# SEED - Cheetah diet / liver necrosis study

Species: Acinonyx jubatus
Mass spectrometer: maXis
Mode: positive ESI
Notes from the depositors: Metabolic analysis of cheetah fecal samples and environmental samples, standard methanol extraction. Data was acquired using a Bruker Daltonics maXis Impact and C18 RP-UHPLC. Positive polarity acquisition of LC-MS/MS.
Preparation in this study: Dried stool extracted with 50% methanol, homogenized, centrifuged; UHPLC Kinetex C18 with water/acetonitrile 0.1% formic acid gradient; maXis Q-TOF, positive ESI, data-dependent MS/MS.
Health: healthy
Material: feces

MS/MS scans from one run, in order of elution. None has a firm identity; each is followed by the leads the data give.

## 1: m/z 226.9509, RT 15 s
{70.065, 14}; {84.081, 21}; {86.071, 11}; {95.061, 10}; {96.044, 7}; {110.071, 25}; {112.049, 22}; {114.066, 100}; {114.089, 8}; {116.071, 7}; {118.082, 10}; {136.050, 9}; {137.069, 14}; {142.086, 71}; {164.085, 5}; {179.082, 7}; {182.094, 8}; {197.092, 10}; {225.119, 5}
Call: Not annotated.

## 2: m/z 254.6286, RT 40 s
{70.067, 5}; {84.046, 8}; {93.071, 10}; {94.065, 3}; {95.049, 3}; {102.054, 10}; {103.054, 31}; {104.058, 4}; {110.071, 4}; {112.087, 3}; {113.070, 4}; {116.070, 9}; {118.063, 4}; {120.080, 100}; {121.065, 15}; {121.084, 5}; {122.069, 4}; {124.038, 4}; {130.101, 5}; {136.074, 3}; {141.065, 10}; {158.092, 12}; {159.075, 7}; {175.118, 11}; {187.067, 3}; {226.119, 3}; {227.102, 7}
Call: Unknown.

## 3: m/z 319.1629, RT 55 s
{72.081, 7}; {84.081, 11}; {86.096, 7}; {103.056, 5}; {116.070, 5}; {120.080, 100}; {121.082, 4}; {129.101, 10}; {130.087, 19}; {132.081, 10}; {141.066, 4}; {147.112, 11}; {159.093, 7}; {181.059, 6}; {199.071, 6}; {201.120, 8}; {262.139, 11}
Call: Tentative composition C15H24N2NaO4+. This ion alone may not settle the call.
Assigned peaks: m/z 72.081 C4H10N+; m/z 84.081 C5H10N+; m/z 86.096 C5H12N+; m/z 116.070 C5H10NO2+; m/z 120.080 C8H10N+; m/z 129.101 C6H13N2O+; m/z 130.087 C6H12NO2+; m/z 132.081 C9H10N+; m/z 147.112 C6H15N2O2+; m/z 201.120 C7H18N2NaO3+; m/z 262.139 C13H21NNaO3+ loss of C2H3NO

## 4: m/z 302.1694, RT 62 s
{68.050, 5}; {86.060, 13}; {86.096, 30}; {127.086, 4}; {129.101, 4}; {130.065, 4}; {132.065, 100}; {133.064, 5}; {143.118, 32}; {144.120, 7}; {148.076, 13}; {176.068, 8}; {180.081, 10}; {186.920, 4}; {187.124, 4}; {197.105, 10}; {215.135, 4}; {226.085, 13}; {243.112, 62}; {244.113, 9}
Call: C13H24N3O5+; most likely C13H23N3O5 as [M+H]+. No structure assigned. Class: Carboxylic acids and derivatives. A better scan would help confirm this.
Chance of each structure for C13H23N3O5 [M+H]+: CC(C)CC(NC(=O)CN)C(=O)N1CC(O)CC1C(=O)O, p=22%; CCC(C)C(NC(=O)CN)C(=O)N1CC(O)CC1C(=O)O (in silico), p=5%; not listed, p=73%
Assigned peaks: m/z 68.050 C4H6N+; m/z 86.060 C4H8NO+; m/z 86.096 C5H12N+; m/z 129.101 C6H13N2O+; m/z 130.065 C9H8N+; m/z 132.065 C5H10NO3+; m/z 133.064 C9H9O+; m/z 143.118 C7H15N2O+; m/z 148.076 C9H10NO+; m/z 187.124 C12H15N2+

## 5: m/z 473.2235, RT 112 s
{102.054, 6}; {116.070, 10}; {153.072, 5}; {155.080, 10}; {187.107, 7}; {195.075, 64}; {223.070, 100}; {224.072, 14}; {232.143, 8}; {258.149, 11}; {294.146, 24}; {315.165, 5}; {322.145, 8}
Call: By mass alone: 116.070 C5H10NO2+, 102.054 C4H8NO2+.

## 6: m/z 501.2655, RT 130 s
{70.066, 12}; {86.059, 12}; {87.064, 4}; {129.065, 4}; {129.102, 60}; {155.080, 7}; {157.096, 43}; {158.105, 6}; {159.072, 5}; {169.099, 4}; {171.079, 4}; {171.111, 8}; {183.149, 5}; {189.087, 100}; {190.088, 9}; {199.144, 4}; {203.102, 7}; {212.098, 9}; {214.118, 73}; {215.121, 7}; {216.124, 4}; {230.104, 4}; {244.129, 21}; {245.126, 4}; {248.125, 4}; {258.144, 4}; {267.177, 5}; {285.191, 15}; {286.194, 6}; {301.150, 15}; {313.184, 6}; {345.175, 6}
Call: C21H37N6O8+; most likely C21H36N6O8 as [M+H]+. No structure assigned.
Chance of each structure for C21H36N6O8 [M+H]+: CC(C)C(NC(=O)CN)C(=O)NCC(=O)NC(C(=O)N1CC(O)CC1C(=O)NCC(=O)O)C(C)C (in silico), p=14%; not listed, p=86%
Assigned peaks: m/z 70.066 C4H8N+; m/z 86.059 C4H8NO+; m/z 129.102 C6H13N2O+; m/z 155.080 C7H11N2O2+; m/z 183.149 C10H19N2O+; m/z 199.144 C10H19N2O2+; m/z 214.118 C9H16N3O3+; m/z 244.129 C10H18N3O4+; m/z 258.144 C11H20N3O4+; m/z 267.177 C8H23N6O4+; m/z 285.191 C13H25N4O3+; m/z 301.150 C12H21N4O5+; m/z 345.175 C14H25N4O6+

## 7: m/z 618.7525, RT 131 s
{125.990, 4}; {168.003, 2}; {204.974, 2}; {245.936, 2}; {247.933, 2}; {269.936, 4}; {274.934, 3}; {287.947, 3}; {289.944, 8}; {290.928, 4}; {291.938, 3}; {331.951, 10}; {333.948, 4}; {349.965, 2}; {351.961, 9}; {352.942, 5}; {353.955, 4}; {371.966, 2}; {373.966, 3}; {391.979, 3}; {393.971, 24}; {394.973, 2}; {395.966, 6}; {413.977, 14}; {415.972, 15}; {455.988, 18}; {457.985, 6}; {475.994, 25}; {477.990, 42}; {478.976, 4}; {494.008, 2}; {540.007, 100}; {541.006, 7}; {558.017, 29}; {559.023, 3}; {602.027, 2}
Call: Reads as inorganic or metal-containing ion.

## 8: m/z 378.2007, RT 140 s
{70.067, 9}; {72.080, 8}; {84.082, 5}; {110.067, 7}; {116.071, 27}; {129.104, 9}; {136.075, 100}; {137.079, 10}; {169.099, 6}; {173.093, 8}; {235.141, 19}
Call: [M+H]+ of C19H27N3O5; probably Tyr-Val-Pro, CC(C)C(NC(=O)C(N)Cc1ccc(O)cc1)C(=O)N1CCCC1C(=O)O or a near isomer. Class: Carboxylic acids and derivatives.
Chance of each structure for C19H27N3O5 [M+H]+: Tyr-Val-Pro, CC(C)C(NC(=O)C(N)Cc1ccc(O)cc1)C(=O)N1CCCC1C(=O)O, p=76%; not listed, p=24%
Assigned peaks: m/z 72.080 C4H10N+; m/z 116.071 C5H10NO2+; m/z 136.075 C8H10NO+; m/z 173.093 C7H13N2O3+

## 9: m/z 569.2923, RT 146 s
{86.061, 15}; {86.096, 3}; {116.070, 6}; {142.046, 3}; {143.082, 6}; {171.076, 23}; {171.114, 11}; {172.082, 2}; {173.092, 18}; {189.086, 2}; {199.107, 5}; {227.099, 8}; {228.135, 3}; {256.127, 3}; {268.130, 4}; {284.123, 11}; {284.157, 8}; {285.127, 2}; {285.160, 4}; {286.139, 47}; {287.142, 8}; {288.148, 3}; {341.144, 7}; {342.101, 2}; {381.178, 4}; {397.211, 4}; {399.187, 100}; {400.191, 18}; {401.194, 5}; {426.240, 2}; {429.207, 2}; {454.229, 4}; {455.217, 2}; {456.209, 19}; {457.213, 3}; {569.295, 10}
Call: Tentative composition C25H41N6O9+.
Assigned peaks: m/z 86.061 C4H8NO+; m/z 116.070 C5H10NO2+; m/z 143.082 C6H11N2O2+; m/z 171.076 C7H11N2O3+; m/z 171.114 C8H15N2O2+; m/z 173.092 C7H13N2O3+; m/z 199.107 C9H15N2O3+; m/z 284.123 C12H18N3O5+; m/z 286.139 C12H20N3O5+; m/z 399.187 C17H27N4O7+; m/z 569.295 precursor

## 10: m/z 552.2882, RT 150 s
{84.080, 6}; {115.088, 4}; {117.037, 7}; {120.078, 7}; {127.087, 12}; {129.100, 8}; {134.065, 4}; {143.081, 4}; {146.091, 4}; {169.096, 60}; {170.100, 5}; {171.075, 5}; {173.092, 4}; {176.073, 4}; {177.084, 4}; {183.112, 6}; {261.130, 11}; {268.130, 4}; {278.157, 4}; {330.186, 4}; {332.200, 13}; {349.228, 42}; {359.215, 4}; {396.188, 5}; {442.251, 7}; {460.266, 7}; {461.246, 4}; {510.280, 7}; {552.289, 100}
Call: Mass differences fit C2H2O to 510.280. By mass alone: 146.091 C5H12N3O2+, 84.080 C5H10N+.

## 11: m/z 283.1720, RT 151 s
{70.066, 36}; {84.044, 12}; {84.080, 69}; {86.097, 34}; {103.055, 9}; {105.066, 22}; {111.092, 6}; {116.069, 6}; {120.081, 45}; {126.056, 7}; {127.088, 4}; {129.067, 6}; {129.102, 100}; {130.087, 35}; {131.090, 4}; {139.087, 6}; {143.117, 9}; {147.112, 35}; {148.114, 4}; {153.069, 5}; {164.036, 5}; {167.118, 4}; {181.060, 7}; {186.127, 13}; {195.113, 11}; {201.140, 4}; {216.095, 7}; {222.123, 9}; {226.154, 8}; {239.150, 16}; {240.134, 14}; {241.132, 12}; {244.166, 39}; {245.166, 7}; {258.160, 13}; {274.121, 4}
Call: By mass alone: 147.112 C6H15N2O2+, 111.092 C6H11N2+, 103.055 C8H7+, 86.097 C5H12N+, 84.080 C5H10N+, 84.044 C4H6NO+, 70.066 C4H8N+.

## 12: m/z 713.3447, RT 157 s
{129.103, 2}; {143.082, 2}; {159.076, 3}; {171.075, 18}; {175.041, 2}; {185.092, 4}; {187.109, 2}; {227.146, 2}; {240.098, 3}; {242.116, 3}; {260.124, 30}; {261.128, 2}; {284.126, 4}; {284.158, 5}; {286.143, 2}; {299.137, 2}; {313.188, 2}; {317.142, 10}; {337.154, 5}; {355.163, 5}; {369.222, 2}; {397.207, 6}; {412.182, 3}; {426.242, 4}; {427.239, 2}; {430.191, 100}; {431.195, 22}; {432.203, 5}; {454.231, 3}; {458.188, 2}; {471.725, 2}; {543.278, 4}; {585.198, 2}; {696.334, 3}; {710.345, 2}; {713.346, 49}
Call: Tentative composition C30H49N8O12+. Class: Polypeptides.
Assigned peaks: m/z 171.075 C7H11N2O3+; m/z 185.092 C8H13N2O3+; m/z 713.346 precursor

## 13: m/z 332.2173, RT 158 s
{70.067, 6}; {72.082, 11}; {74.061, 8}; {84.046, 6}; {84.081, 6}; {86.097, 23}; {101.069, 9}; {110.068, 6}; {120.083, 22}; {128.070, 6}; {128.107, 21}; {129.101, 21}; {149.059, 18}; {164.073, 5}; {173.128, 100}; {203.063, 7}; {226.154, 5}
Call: C15H30N3O5+; most likely C15H29N3O5 as [M+H]+. No structure assigned. A better scan would help confirm this.
Chance of each structure for C15H29N3O5 [M+H]+: Thr-Val-Ile, CCC(C)C(NC(=O)C(NC(=O)C(N)C(C)O)C(C)C)C(=O)O, p=17%; Thr-Val-Leu, CC(C)CC(NC(=O)C(NC(=O)C(N)C(C)O)C(C)C)C(=O)O, p=16%; not listed, p=67%
Assigned peaks: m/z 72.082 C4H10N+; m/z 84.081 C5H10N+; m/z 86.097 C5H12N+; m/z 128.070 C6H10NO2+; m/z 128.107 C7H14NO+; m/z 129.101 C6H13N2O+; m/z 149.059 C9H9O2+; m/z 173.128 C8H17N2O2+; m/z 226.154 C11H20N3O2+

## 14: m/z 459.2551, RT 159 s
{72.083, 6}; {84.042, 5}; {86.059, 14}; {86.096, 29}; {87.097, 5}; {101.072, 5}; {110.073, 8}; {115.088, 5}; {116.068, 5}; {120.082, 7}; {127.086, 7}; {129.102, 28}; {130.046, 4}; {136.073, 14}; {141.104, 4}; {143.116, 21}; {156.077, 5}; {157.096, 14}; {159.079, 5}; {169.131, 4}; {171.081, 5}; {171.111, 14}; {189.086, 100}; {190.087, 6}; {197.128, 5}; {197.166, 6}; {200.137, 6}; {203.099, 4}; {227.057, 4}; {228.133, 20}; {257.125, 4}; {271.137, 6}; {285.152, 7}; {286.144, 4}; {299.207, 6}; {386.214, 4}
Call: By mass alone: 86.096 C5H12N+, 86.059 C4H8NO+.

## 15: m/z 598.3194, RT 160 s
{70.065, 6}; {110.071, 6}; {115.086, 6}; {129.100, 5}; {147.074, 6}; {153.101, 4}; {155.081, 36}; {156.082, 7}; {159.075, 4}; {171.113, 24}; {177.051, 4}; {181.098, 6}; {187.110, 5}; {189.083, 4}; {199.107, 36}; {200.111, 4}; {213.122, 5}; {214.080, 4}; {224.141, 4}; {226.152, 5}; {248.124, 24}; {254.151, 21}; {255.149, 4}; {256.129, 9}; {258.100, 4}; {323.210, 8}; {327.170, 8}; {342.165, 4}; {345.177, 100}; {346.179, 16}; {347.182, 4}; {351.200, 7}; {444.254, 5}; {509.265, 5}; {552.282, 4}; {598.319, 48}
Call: By mass alone: 115.086 C5H11N2O+, 70.065 C4H8N+.

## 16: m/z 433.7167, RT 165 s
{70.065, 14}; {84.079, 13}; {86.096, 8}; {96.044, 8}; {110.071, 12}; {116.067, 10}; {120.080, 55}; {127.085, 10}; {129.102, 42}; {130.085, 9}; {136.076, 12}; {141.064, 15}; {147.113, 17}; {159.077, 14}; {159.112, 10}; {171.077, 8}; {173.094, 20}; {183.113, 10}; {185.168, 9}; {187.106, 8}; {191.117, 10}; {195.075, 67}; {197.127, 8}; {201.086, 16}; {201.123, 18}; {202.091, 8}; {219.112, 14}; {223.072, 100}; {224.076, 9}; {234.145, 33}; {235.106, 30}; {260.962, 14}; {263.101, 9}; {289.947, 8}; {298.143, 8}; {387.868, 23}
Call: By mass alone: 86.096 C5H12N+, 84.079 C5H10N+, 70.065 C4H8N+.
